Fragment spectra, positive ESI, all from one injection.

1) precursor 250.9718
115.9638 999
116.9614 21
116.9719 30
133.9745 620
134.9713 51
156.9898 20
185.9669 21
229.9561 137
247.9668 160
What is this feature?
Likely inorganic or metal-containing ion. It comes off at 9.5 min.

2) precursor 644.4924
71.9143 252
87.0440 49 C4H7O2+
89.0594 999 C4H9O2+
133.0855 547 C6H13O3+
177.1119 83 C8H17O4+
Best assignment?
C32H70NO11+; most likely C32H66O11 as [M+NH4]+. No structure assigned. It comes off at 9.5 min.
Structure candidates for C32H66O11 [M+NH4]+, most likely first: CCCCCCCCCCCCOCCOCCOCCOCCOCCOCCOCCOCCOCCOCCO: 37% | CC(C)CC(C)CC(CC(C)C)OCCOCCOCCOCCOCCOCCOCCOCCOCCOCCO: 6% | CCCCCCCCCCC(C)OCCOCCOCCOCCOCCOCCOCCOCCOCCOCCO (in silico): 4% | something else: 53%

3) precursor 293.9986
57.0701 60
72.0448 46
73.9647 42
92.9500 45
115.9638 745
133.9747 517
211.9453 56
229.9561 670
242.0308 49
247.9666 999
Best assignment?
Likely inorganic or metal-containing ion. It comes off at 9.3 min.

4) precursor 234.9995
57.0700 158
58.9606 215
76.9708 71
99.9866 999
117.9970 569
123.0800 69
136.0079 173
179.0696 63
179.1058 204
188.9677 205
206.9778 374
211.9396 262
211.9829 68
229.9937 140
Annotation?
Likely inorganic or metal-containing ion. It comes off at 9.5 min.

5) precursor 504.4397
60.0445 844
72.0611 378
72.0655 145
81.0696 55 C6H9+
95.0851 52 C7H11+
102.0911 209
159.1165 164 C12H15+
161.1321 108 C12H17+
367.3351 808
368.3383 107
385.3449 412 C27H45O+
418.9941 133
444.3820 999 C29H50NO2+
445.3851 166
Which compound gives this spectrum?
Best ion formula, uncertain: C32H58NO3+. Class: Steroids and steroid derivatives. It comes off at 9.1 min.

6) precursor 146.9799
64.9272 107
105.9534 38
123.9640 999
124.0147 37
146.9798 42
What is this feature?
Likely magnesium adduct ion: MgC2H4N2O2Cl+. It comes off at 9.1 min.

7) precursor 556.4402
71.9710 245
71.9752 34
87.0440 49 C4H7O2+
89.0594 999 C4H9O2+
107.0701 20
133.0855 610 C6H13O3+
177.1114 104 C8H17O4+
431.8889 42
What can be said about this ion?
Tentatively Octaethylene glycol monododecyl ether, CCCCCCCCCCCCOCCOCCOCCOCCOCCOCCOCCOCCO or a related isomer (C28H58O9, [M+NH4]+). It comes off at 9.5 min.
Structure candidates for C28H58O9 [M+NH4]+, most likely first: Octaethylene glycol monododecyl ether, CCCCCCCCCCCCOCCOCCOCCOCCOCCOCCOCCOCCO: 70% | something else: 30%

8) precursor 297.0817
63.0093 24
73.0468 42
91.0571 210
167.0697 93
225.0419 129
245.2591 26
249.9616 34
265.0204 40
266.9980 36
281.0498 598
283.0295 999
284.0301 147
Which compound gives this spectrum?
Likely iron adduct ion: FeC10H25O4S+. It comes off at 9.3 min.

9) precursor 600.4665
72.0498 212
72.0544 60
87.0439 53 C4H7O2+
89.0594 999 C4H9O2+
90.0628 53
107.0701 21
133.0855 610 C6H13O3+
134.0892 49
177.1116 108 C8H17O4+
Best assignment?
[M+NH4]+ of C30H62O10; probably Polidocanol, CCCCCCCCCCCCOCCOCCOCCOCCOCCOCCOCCOCCOCCO or a near isomer. It comes off at 9.6 min.
Structure candidates for C30H62O10 [M+NH4]+, most likely first: Polidocanol, CCCCCCCCCCCCOCCOCCOCCOCCOCCOCCOCCOCCOCCO: 86% | something else: 14%

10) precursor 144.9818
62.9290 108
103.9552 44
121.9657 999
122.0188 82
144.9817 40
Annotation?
Likely inorganic or metal-containing ion. It comes off at 9.4 min.

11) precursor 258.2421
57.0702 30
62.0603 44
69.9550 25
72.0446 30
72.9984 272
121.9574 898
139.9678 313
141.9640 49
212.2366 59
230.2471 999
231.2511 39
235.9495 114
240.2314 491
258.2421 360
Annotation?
Best ion formula, uncertain: C15H32NO2+. It comes off at 9.4 min.

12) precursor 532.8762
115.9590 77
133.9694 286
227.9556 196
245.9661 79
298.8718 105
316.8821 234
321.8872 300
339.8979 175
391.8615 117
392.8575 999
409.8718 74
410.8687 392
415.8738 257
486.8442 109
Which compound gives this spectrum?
Likely inorganic or metal-containing ion. It comes off at 9.1 min.

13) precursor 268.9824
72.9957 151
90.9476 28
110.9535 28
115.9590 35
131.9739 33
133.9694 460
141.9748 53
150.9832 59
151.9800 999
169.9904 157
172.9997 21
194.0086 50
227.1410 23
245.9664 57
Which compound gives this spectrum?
Likely inorganic or metal-containing ion. It comes off at 9.4 min.

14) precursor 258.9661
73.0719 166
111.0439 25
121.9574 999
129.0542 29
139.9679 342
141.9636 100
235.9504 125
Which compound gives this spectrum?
Likely inorganic or metal-containing ion. It comes off at 9.1 min.

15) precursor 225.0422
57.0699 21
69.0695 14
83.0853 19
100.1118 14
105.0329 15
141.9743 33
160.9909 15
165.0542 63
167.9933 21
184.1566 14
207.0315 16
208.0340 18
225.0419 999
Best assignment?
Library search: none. No confident formula. Losses from the precursor: H2O to 207.0315. Fragments with one fitting formula: 83.0853 C6H11+, 69.0695 C5H9+, 57.0699 C4H9+. It comes off at 9.3 min.

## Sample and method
Acquired on: Q Exactive Plus
Run details: run type: standard
Study: Staphylococcus aureus lipopeptides
